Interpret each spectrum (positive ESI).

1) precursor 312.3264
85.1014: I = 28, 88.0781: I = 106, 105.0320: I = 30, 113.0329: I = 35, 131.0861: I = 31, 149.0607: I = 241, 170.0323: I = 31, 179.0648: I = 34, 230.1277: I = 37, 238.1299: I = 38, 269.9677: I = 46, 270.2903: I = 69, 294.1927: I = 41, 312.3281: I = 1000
Low-mass fragments fit 85.1014 C6H13+. Retention time: 7.9 min.

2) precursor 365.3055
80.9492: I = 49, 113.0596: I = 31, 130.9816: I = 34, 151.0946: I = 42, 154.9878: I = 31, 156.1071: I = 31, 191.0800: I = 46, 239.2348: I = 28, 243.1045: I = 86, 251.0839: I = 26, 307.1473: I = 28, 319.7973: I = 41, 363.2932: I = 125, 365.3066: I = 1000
Tentative composition C23H41O3+. A better scan would help confirm this. Retention time: 7.5 min.

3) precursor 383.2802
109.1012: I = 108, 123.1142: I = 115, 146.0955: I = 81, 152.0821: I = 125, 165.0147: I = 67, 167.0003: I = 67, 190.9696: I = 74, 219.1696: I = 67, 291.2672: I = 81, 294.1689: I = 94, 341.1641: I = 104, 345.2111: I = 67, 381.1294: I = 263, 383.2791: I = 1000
Tentative composition C22H39O5+. A better scan would help confirm this. Retention time: 7.3 min.

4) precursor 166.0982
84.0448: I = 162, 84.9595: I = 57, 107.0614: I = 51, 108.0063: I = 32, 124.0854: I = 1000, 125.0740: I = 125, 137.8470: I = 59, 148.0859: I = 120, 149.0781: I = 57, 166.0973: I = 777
Tentative composition C8H12N3O+. A better scan would help confirm this. Retention time: 7.3 min.

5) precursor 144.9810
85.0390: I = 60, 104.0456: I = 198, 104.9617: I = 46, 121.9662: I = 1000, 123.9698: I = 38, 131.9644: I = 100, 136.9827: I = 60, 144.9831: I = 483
Tentative composition C2H7ClO3P+. A better scan would help confirm this. Some main peaks are unassigned, so the spectrum may be mixed. Retention time: 7.9 min.

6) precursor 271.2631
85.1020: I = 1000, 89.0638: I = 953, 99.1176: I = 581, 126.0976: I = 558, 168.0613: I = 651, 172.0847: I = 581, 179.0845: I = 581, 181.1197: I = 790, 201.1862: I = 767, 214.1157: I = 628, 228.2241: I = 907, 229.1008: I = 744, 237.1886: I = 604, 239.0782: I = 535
Tentative composition C17H35O2+. Retention time: 7.8 min.

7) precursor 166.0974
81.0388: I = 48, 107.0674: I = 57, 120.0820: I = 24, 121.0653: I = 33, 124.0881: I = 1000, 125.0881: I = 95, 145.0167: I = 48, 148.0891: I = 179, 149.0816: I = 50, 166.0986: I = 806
Composition C8H12N3O+; not identified further. A better scan would help confirm this. Retention time: 7.8 min.

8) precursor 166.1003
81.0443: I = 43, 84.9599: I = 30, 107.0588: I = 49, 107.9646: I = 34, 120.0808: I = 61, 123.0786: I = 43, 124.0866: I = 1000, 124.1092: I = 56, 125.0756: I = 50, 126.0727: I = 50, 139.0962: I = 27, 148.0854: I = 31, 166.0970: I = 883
C8H12N3O+; most likely C8H11N3O as [M+H]+. No structure assigned. Confidence 0.80. Retention time: 7.8 min.
Peak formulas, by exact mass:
  166.0970 C8H12N3O+ (precursor)
  124.0866 C6H10N3+ (loss of C2H2O)
  81.0443 C4H5N2+ (loss of C4H7NO)
Ranked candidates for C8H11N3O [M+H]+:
  CC(=O)Nc1ccc(C)c(N)n1 (in silico): 0.08
  N-(2,4-diaminophenyl)acetamide, CC(=O)Nc1ccc(N)cc1N: 0.08
  CC(=O)Nc1nc(N)ccc1C (in silico): 0.04
  CC(=O)Nc1cc(C)cc(N)n1 (in silico): 0.04
  other: 0.76

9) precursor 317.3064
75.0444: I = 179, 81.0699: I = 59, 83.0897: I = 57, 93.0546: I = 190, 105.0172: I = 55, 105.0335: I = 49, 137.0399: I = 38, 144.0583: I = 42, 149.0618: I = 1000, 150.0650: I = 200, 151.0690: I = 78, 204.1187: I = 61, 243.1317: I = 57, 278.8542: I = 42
Composition C19H41O3+; not identified further. A better scan would help confirm this. Some main peaks are unassigned, so the spectrum may be mixed. Retention time: 7.4 min.

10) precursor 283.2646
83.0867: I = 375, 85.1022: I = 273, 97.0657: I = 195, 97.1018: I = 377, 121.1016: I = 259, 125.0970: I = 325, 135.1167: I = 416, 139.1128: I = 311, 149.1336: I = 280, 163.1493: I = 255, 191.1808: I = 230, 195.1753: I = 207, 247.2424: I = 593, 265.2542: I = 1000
Composition C18H35O2+; not identified further. A better scan would help confirm this. Retention time: 7.6 min.

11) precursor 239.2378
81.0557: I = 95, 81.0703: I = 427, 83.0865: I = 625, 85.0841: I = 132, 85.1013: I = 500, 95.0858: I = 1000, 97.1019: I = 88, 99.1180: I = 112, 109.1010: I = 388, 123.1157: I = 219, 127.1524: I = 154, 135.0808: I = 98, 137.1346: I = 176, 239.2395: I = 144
C16H31O+; most likely C16H32O2 as [M+H-H2O]+. No structure assigned. Class: Fatty Acyls. A better scan would help confirm this. Confidence 0.85. Retention time: 7.5 min.
Peak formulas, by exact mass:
  239.2395 C16H31O+ (precursor)
  109.1010 C8H13+
  97.1019 C7H13+
  95.0858 C7H11+
  85.1013 C6H13+
  81.0703 C6H9+
Ranked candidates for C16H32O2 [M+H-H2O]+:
  Palmitic acid, CCCCCCCCCCCCCCCC(=O)O: 0.42
  2,3-dimethyltetradecanoic acid, CCCCCCCCCCCC(C)C(C)C(=O)O: 0.03
  other: 0.55

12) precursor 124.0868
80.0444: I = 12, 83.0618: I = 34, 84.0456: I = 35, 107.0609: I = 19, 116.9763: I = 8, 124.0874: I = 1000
Composition C6H10N3+; not identified further. A better scan would help confirm this. Retention time: 7.6 min.

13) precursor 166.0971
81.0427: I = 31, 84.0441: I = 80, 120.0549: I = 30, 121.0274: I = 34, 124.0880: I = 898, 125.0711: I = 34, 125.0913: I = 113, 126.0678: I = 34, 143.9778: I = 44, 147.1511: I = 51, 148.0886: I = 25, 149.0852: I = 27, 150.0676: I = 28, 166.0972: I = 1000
C8H12N3O+; most likely C8H11N3O as [M+H]+. No structure assigned. Retention time: 7.8 min.

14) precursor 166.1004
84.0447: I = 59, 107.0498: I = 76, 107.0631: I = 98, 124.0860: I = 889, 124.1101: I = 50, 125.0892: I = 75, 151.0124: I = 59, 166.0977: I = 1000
Low-mass fragments fit 107.0498 C7H7O+. Retention time: 7.3 min.

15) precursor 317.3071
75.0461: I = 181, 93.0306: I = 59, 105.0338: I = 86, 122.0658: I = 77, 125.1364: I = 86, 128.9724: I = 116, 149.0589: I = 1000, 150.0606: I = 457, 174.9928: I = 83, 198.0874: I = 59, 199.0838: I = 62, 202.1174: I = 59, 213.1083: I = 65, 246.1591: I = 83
Composition C19H41O3+; not identified further. A better scan would help confirm this. Retention time: 7.4 min.

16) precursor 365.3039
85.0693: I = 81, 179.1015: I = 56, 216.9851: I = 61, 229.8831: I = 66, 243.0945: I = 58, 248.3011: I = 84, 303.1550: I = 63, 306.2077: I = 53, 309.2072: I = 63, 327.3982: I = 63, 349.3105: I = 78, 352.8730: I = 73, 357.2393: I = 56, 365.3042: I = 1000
Tentative composition C23H41O3+. A better scan would help confirm this. Retention time: 7.5 min.

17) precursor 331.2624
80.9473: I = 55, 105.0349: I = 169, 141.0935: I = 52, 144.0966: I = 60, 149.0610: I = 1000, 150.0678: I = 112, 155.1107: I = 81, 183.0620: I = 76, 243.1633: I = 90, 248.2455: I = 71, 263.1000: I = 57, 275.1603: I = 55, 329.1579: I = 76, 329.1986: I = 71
Tentative composition C22H35O2+. A better scan would help confirm this. Retention time: 7.7 min.

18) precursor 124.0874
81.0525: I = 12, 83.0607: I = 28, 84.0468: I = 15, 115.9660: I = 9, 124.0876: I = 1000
Composition C6H10N3+; not identified further. A better scan would help confirm this. Retention time: 7.7 min.

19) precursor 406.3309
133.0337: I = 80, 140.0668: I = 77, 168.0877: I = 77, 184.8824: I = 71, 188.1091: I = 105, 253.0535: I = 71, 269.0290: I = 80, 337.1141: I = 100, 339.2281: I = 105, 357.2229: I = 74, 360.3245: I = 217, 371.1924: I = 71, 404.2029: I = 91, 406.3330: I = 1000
Tentative composition C25H44NO3+. Retention time: 7.6 min.

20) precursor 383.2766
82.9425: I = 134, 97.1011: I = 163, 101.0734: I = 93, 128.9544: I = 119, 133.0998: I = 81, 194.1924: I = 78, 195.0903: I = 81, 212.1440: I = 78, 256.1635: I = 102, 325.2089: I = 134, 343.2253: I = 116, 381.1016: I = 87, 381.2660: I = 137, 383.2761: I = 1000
Tentative composition C22H39O5+. A better scan would help confirm this. Retention time: 7.2 min.

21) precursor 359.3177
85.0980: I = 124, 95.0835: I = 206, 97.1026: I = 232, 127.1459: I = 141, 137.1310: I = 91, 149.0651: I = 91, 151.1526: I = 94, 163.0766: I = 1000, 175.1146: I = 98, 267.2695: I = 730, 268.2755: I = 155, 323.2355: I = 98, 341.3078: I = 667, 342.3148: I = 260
Composition C21H43O4+; not identified further. A better scan would help confirm this. Retention time: 7.7 min.

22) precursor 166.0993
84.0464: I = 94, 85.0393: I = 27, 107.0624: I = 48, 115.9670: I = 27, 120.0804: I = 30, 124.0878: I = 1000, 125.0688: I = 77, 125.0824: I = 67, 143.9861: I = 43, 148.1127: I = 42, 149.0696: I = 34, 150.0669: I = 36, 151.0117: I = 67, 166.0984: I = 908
C8H12N3O+; most likely C8H11N3O as [M+H]+. No structure assigned. Retention time: 7.6 min.

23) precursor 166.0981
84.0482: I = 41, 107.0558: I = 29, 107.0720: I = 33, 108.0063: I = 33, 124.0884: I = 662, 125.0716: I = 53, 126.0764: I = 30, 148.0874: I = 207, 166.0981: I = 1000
C8H12N3O+; most likely C8H11N3O as [M+H]+. No structure assigned. Retention time: 7.9 min.

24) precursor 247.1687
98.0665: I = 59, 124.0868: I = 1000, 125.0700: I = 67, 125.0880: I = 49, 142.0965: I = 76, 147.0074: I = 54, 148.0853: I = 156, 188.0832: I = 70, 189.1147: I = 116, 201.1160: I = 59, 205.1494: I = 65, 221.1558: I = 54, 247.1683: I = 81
Tentative composition C16H23O2+. A better scan would help confirm this. Retention time: 7.9 min.

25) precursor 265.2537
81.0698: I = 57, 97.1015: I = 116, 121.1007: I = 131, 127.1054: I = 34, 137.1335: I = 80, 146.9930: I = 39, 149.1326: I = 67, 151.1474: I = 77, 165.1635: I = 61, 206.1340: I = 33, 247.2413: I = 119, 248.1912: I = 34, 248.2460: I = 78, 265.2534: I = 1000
Composition C18H33O+; not identified further. Retention time: 7.6 min.

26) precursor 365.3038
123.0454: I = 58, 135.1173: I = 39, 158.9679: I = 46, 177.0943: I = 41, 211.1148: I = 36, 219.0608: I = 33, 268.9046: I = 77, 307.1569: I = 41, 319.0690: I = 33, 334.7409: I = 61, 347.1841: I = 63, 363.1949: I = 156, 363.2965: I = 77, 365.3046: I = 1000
Tentative composition C23H41O3+. A better scan would help confirm this. Retention time: 7.5 min.

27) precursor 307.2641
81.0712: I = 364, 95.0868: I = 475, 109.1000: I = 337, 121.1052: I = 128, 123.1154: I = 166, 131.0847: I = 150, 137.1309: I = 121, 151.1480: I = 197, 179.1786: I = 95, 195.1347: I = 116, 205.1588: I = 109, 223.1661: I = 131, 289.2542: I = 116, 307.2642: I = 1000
Composition C20H35O2+; not identified further. Retention time: 7.3 min.

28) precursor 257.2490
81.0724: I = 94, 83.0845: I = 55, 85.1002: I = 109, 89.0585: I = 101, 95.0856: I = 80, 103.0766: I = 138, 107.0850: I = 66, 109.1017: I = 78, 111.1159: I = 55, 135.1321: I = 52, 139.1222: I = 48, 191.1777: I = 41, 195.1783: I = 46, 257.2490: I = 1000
Composition C16H33O2+; not identified further. A better scan would help confirm this. Retention time: 7.5 min.

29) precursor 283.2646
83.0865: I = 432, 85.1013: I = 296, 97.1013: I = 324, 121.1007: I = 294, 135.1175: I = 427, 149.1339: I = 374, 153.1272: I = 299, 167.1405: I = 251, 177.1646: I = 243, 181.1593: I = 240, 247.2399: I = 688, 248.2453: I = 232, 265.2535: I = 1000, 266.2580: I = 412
Composition C18H35O2+; not identified further. A better scan would help confirm this. Retention time: 7.6 min.

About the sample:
Organism: Homo sapiens
Mass spectrometer: impact
Study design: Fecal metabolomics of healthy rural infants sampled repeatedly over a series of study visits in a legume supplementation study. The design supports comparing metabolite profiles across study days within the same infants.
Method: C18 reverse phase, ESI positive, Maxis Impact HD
Clinical group: healthy
Material: feces
Extract: ethanol-water (9:1)
Time: day 0
Data set: Malawi Legume Study
